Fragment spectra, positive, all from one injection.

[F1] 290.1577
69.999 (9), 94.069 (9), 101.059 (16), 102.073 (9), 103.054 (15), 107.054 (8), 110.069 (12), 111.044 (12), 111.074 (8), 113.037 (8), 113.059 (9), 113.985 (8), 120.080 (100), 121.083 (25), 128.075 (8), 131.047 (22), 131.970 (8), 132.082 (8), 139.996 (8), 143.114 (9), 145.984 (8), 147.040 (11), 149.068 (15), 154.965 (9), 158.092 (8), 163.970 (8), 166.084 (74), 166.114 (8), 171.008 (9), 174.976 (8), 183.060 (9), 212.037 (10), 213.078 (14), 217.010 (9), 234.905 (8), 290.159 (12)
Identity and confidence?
By mass alone: 103.054 C8H7+. Retention 33 s.

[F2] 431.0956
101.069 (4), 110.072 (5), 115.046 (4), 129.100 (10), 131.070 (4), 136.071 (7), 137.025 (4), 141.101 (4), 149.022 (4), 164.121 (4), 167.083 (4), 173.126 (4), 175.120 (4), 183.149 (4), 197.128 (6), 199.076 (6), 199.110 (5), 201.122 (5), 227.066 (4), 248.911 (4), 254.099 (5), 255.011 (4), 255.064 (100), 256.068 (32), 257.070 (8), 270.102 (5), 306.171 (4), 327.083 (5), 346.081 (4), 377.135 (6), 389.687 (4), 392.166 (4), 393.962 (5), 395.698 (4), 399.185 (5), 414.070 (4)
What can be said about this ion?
Formula candidates: C15H20N4O9P+ (score 0.30, explains 85%); C16H19N2O12+ (score 0.11, explains 80%). Precursor loses C6H8O6 to 255.064. Retention 200 s.

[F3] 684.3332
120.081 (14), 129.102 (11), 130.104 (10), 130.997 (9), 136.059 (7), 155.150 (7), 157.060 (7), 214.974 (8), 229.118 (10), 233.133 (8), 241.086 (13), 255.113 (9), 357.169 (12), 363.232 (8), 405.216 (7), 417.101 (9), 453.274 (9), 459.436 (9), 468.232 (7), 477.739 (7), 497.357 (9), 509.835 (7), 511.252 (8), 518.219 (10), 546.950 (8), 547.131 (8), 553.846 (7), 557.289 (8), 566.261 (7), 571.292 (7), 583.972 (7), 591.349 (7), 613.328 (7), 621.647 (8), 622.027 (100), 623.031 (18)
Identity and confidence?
Ion formula probably C33H46N7O9+. Another ion of the same compound would help confirm this. Some main peaks are unassigned, so the spectrum may be mixed. Retention 250 s.

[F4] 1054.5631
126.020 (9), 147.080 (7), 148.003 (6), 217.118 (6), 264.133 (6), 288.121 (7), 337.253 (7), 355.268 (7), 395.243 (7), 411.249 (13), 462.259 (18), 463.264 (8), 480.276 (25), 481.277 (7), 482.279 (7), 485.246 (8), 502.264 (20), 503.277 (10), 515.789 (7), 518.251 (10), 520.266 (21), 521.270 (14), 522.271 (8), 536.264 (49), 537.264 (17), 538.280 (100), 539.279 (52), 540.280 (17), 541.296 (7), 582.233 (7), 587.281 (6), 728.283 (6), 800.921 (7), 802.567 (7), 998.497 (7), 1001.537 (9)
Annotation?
Composition C52H90N2NaO14S2+; not identified further. The selected precursor is its M+1 isotope peak. Retention 311 s.

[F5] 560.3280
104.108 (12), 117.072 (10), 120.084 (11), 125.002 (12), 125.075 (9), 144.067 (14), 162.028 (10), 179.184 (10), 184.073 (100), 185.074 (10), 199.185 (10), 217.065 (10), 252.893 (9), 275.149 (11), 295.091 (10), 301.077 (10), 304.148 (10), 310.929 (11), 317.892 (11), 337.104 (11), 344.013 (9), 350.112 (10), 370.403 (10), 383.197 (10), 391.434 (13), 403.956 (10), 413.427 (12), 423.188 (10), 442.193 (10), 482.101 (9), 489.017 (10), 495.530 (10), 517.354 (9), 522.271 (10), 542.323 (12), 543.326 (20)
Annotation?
Tentatively the lipid PC 20:3 (C28H50NO8P, [M+H]+). A better scan would help confirm this. Retention 443 s.

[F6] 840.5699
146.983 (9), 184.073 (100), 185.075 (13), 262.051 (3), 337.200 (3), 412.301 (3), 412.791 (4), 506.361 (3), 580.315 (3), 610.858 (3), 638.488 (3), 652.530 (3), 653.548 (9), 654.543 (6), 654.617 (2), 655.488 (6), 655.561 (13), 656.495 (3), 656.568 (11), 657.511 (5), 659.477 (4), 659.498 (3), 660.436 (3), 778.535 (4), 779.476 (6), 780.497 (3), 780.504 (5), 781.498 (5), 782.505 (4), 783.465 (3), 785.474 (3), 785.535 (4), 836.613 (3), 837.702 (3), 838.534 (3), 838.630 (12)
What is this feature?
Tentatively the lipid PS 40:4 (C46H82NO10P, [M+H]+). Retention 730 s.

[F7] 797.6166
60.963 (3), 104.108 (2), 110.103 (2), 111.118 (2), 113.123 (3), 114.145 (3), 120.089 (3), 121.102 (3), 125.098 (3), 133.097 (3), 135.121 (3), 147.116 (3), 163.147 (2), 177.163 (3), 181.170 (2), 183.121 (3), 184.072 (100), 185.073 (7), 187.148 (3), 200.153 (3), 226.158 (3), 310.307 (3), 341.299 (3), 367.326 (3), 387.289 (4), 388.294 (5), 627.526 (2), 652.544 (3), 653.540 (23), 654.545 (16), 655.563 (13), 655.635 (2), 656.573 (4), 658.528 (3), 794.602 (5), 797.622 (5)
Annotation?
Ion formula probably C45H86N2O7P+. Retention 836 s.

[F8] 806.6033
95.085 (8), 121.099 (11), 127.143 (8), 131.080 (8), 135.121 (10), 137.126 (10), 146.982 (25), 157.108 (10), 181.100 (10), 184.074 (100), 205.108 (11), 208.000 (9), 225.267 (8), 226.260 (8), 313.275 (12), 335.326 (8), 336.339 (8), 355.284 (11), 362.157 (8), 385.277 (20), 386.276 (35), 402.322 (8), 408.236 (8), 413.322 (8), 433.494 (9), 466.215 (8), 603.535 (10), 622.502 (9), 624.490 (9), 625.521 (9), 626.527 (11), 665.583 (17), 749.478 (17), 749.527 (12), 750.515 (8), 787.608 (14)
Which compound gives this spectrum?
Ion formula probably C47H85NO7P+. Retention 868 s.

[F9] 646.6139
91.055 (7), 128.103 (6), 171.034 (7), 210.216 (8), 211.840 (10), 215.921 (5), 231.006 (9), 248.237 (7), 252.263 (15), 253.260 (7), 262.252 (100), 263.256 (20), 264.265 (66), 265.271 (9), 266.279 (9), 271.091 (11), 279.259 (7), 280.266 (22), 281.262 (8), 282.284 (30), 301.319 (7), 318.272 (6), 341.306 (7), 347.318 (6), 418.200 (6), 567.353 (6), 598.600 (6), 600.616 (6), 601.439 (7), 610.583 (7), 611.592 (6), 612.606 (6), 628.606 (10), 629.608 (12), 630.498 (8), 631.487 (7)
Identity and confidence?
Likely formula C42H79NO3 ([M+H]+, ion C42H80NO3+). Retention 875 s.

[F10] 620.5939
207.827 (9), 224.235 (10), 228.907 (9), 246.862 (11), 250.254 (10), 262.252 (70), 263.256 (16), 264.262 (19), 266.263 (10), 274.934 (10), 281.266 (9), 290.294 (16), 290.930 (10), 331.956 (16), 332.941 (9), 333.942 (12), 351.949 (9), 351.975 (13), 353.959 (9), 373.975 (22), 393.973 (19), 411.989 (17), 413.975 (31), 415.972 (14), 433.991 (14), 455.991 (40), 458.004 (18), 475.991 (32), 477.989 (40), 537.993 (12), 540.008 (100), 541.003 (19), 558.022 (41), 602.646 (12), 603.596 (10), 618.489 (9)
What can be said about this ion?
Ion formula probably C40H78NO3+. Some main peaks are unassigned, so the spectrum may be mixed. Retention 876 s.

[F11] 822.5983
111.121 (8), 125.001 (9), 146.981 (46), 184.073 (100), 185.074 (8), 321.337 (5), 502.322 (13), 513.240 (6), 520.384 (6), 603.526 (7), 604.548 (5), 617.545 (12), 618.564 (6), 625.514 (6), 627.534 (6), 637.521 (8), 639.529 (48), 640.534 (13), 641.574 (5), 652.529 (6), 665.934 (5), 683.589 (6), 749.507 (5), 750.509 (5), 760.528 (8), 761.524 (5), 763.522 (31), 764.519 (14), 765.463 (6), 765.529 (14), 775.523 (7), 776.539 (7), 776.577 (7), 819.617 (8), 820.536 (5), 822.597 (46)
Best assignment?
Likely formula C47H84NO8P ([M+H]+, ion C47H85NO8P+). Retention 978 s.

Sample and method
Sample origin: Mus musculus
Mass spectrometer: maXis
Preparation in this study: Aqueous and organic extraction fractions; LC-MS on a Bruker maXis QTOF.
Sample: extract: aqueous
Title: Mouse dataset
